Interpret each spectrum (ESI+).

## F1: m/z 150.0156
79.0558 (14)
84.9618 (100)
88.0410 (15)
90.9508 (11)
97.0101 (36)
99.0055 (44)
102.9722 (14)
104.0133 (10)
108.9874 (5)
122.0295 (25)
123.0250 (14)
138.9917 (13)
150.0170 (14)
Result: Likely inorganic or metal-containing ion. A better scan would help confirm this. Confidence 0.55. Elutes at 113 s.

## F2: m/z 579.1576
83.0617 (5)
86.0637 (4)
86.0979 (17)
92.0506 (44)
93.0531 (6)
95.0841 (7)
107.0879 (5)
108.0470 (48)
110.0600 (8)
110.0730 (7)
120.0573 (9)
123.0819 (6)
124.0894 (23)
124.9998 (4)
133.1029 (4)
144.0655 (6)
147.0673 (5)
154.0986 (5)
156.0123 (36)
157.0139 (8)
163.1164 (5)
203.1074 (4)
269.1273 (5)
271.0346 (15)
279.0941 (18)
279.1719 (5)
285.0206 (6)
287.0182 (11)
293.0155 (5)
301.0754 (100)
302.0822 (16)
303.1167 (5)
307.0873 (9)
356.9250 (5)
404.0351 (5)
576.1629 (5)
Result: By mass alone: 86.0979 C5H12N+, 83.0617 C4H7N2+. Commonly read as 86.0979 (leucine or isoleucine immonium), though other structures fit. Elutes at 146 s.

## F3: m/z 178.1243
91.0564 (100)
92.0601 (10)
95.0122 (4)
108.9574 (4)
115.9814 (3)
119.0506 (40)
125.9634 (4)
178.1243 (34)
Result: Composition C11H16NO+; not identified further. A better scan would help confirm this. Some main peaks are unassigned, so the spectrum may be mixed. Elutes at 134 s.

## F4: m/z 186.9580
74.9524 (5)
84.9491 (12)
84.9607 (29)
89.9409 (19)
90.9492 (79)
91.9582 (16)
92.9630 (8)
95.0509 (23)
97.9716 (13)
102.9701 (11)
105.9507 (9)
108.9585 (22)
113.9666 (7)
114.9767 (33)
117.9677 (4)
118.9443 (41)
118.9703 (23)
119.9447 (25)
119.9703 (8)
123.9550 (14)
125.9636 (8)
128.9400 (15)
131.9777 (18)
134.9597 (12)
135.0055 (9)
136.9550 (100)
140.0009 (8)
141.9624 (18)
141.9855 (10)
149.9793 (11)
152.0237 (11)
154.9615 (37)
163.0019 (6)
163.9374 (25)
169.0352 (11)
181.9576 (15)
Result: Likely inorganic or metal-containing ion. A better scan would help confirm this. Confidence 0.78. Elutes at 93 s.

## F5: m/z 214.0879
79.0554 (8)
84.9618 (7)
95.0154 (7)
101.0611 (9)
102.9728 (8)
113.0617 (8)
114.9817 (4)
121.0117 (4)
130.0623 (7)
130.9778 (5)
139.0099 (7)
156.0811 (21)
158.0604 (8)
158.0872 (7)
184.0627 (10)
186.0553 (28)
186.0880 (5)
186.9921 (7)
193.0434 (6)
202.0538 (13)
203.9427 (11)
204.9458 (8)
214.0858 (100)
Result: Best ion formula, uncertain: C13H12NO2+. A better scan would help confirm this. Elutes at 138 s.

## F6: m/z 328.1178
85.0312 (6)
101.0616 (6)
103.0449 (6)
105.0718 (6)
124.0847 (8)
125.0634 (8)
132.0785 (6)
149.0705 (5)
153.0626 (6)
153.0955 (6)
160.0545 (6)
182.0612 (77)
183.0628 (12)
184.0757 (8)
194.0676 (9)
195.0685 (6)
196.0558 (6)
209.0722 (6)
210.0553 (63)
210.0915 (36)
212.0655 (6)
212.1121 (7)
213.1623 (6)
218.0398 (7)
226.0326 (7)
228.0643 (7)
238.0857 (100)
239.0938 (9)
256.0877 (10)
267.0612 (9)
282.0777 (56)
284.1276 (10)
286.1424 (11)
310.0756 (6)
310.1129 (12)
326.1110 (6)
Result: C18H18NO5+; most likely C18H17NO5 as [M+H]+. No structure assigned. Confidence 0.86. Elutes at 140 s.
Peak assignments: 284.1276 C17H18NO3+ (CO2 lost); 282.0777 C16H12NO4+ (C2H6O lost); 238.0857 C15H12NO2+ (C3H6O3 lost); 228.0643 C13H10NO3+; 210.0915 C14H12NO+; 210.0553 C13H8NO2+; 184.0757 C12H10NO+; 182.0612 C12H8NO+; 105.0718 C8H9+; 101.0616 C5H9O2+

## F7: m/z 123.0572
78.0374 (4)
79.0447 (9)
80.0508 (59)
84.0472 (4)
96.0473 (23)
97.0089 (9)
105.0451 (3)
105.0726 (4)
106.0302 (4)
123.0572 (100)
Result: Losses from the precursor: HCN to 96.0473, HNCO to 80.0508. By mass alone: 80.0508 C5H6N+. Elutes at 117 s.

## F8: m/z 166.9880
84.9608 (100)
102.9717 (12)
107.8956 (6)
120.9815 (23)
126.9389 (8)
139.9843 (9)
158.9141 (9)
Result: Likely inorganic or metal-containing ion. Confidence 0.80. Elutes at 95 s.

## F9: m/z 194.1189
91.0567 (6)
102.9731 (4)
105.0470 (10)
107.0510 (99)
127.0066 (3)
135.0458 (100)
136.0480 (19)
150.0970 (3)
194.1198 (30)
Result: Composition C11H16NO2+; not identified further. A better scan would help confirm this. Confidence 0.98. Elutes at 133 s.
Chance of each structure: (4-carboxyphenyl)methyl-trimethylazanium, C[N+](C)(C)Cc1ccc(C(=O)O)cc1 as [M]+ (13%); 2-phenyl-2-(trimethylazaniumyl)acetate, C[N+](C)(C)C(C(=O)[O-])c1ccccc1 as [M+H]+ (3%); C[N+](C)(C)CC(=O)c1ccc(O)cc1 as [M]+ (in silico) (3%); something else (81%)
Peak assignments: 194.1198 C11H16NO2+ precursor; 135.0458 C8H7O2+ (C3H9N lost); 107.0510 C7H7O+ (C4H9NO lost)

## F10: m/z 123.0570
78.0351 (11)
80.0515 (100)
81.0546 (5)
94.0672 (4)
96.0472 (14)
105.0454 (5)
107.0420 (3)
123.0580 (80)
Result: Losses from the precursor: HCN to 96.0472, HNCO to 80.0515, CH3NO to 78.0351. Elutes at 69 s.

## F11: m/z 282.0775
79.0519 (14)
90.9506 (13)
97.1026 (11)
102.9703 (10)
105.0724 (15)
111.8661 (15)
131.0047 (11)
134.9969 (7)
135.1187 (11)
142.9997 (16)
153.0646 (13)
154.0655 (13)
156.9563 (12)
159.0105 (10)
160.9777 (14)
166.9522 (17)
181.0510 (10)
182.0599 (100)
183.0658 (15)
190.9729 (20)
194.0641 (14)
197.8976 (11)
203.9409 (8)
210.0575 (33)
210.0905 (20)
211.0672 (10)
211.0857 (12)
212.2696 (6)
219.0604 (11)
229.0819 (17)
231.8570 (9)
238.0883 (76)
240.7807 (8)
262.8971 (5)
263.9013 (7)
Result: Best ion formula, uncertain: C16H12NO4+. A better scan would help confirm this. Elutes at 97 s.

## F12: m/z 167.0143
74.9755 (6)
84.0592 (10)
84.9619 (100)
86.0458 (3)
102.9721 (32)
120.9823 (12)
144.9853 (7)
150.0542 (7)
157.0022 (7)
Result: Likely inorganic or metal-containing ion. Confidence 0.80. Elutes at 93 s.

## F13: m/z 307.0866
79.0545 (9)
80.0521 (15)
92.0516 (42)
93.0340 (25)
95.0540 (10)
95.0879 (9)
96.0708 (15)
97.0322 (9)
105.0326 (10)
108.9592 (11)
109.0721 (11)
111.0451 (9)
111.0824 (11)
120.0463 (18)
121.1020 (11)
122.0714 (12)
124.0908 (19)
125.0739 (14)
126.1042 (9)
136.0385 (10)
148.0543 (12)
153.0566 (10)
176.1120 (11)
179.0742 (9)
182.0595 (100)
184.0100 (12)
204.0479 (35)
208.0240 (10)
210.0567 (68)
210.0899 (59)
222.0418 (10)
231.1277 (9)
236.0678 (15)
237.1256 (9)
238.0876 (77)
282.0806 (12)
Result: Best ion formula, uncertain: C13H15N4O3S+. Class: Benzene and substituted derivatives. A better scan would help confirm this. Confidence 0.88. Elutes at 145 s.
Peak assignments: 204.0479 C11H10NOS+; 148.0543 C4H10N3OS+; 136.0385 C7H6NO2+; 122.0714 C6H8N3+; 121.1020 C9H13+; 111.0824 C7H11O+; 111.0451 C6H7O2+; 105.0326 C7H5O+; 93.0340 C6H5O+; 92.0516 C3H10NS+; 79.0545 C6H7+

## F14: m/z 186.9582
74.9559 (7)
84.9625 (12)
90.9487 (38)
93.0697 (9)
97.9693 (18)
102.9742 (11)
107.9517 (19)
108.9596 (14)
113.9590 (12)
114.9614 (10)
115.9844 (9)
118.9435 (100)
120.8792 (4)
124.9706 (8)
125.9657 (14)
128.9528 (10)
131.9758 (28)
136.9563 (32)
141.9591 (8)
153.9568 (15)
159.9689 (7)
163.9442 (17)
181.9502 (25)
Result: Likely inorganic or metal-containing ion. Confidence 0.80. Elutes at 127 s.

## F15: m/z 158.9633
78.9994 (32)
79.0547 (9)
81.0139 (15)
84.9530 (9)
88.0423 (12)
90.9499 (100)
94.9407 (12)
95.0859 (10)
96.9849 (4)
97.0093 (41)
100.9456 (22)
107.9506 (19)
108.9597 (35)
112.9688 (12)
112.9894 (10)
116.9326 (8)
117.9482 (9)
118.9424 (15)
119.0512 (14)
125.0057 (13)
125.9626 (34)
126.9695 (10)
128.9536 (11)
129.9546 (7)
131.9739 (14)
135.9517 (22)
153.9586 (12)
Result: Likely inorganic or metal-containing ion. Confidence 0.80. Elutes at 79 s.

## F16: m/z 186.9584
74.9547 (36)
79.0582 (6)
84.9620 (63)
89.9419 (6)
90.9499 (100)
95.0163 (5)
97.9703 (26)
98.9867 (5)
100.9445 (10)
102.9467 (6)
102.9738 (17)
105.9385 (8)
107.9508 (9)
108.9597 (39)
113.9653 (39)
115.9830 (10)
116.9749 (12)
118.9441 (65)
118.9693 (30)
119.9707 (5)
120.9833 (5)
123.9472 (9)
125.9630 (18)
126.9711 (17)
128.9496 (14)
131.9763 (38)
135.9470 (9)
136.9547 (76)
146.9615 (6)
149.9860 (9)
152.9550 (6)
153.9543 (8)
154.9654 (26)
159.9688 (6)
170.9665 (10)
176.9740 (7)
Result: Likely inorganic or metal-containing ion. Confidence 0.80. Elutes at 61 s.

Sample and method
Acquired on: maXis
Study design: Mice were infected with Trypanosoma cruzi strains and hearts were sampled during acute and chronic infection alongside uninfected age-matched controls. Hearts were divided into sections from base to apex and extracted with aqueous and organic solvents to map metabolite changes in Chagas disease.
Run type: blank
Project: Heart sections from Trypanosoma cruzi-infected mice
